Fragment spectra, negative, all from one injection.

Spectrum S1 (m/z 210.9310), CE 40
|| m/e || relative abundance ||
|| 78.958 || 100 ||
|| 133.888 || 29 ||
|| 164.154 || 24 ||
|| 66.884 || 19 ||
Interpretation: Reads as inorganic or metal-containing ion. The spectrum may be mixed. Retention time: 10.0 min.

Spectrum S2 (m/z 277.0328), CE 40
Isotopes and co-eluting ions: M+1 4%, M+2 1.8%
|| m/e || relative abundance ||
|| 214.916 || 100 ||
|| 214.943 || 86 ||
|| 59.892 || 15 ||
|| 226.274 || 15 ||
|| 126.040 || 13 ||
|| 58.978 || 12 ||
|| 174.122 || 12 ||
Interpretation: Reads as inorganic or metal-containing ion. Retention time: 13.1 min.

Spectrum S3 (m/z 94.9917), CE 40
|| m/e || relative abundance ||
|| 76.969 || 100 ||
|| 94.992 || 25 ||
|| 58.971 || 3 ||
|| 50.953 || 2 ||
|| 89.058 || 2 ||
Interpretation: Reads as inorganic or metal-containing ion. The spectrum may be mixed. Retention time: 23.5 min.

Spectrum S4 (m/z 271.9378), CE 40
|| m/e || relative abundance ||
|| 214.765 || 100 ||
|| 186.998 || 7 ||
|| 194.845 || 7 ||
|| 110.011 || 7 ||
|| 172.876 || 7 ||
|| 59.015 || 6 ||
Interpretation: Reads as inorganic or metal-containing ion. Retention time: 24.4 min.

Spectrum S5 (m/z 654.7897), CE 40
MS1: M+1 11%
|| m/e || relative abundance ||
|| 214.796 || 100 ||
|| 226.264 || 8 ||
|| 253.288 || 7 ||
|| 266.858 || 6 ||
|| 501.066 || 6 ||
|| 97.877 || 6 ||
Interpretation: Reads as inorganic or metal-containing ion. Retention time: 24.7 min.

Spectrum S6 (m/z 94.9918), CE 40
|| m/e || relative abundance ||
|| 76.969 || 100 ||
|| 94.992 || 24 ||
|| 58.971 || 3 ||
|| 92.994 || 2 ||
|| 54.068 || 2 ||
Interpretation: Reads as inorganic or metal-containing ion. The spectrum may be mixed. Retention time: 25.3 min.

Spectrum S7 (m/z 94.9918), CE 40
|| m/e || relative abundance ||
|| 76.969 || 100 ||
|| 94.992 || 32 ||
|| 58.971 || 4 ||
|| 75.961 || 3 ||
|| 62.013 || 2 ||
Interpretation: Reads as inorganic or metal-containing ion. The spectrum may be mixed. Retention time: 27.8 min.

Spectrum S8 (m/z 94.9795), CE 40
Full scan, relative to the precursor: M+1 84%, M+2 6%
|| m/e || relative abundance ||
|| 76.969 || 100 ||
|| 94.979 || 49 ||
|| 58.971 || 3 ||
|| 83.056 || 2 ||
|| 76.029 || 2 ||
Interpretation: Reads as inorganic or metal-containing ion. Retention time: 25.6 min.

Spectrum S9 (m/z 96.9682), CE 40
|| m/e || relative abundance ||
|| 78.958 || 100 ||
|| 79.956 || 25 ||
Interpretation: Reads as inorganic or metal-containing ion. The spectrum may be mixed. Retention time: 13.9 min.

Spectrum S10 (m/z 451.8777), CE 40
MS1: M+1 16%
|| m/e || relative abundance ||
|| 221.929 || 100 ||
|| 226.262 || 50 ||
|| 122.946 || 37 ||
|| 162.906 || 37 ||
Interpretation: Reads as inorganic or metal-containing ion. Retention time: 24.6 min.

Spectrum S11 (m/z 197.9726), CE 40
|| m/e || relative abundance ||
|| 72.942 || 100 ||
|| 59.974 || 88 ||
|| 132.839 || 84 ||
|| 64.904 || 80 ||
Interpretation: Reads as inorganic or metal-containing ion. Retention time: 10.7 min.

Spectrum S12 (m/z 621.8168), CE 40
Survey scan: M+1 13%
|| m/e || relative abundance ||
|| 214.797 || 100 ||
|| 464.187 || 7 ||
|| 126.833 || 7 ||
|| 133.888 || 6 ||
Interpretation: Reads as inorganic or metal-containing ion. Retention time: 24.8 min.

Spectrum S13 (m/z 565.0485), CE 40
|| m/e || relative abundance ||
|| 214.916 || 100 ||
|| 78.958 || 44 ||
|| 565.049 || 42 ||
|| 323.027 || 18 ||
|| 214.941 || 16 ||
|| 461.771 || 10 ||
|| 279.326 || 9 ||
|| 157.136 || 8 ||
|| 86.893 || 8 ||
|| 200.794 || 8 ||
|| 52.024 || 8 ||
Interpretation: Reads as inorganic or metal-containing ion. Retention time: 13.1 min.

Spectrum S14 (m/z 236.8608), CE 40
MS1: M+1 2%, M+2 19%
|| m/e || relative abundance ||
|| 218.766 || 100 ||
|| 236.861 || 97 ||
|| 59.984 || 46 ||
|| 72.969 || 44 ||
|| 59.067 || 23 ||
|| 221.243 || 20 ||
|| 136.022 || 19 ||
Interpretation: Reads as inorganic or metal-containing ion. Retention time: 25.5 min.

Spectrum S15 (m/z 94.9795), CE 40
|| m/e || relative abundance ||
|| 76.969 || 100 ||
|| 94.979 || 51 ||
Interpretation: Reads as inorganic or metal-containing ion. Retention time: 16.7 min.

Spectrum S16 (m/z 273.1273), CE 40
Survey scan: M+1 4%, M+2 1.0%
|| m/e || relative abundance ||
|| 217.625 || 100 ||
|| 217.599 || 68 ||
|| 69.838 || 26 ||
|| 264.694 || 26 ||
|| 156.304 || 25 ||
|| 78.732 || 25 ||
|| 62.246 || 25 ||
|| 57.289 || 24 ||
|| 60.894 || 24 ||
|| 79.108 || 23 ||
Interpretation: Reads as multiply charged ion. This ion alone may not settle the call. Retention time: 2.6 min.

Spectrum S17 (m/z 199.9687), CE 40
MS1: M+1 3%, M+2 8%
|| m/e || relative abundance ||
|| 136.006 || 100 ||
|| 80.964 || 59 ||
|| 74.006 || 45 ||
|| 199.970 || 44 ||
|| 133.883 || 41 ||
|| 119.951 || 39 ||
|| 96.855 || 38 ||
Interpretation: Ion formula C3H6NO5S2-; adduct and structure open. Retention time: 13.6 min.

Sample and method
Mass spectrometer: Thermo Q Exactive Orbitrap
Preparation in this study: DMEM plus 10% FBS, with or without 0.2 mM hydrogen peroxide for 30 min, frozen, extracted with methanol plus amino acid internal standards, dried, reconstituted. ZIC-pHILIC column, Q Exactive Orbitrap.
Run details: material: DMEM with 10% fetal bovine serum; run type: medium control; group: DON; chromatography: HILIC; SeQuant ZIC-pHILIC 5um polymer, 150x2.1mm
Study: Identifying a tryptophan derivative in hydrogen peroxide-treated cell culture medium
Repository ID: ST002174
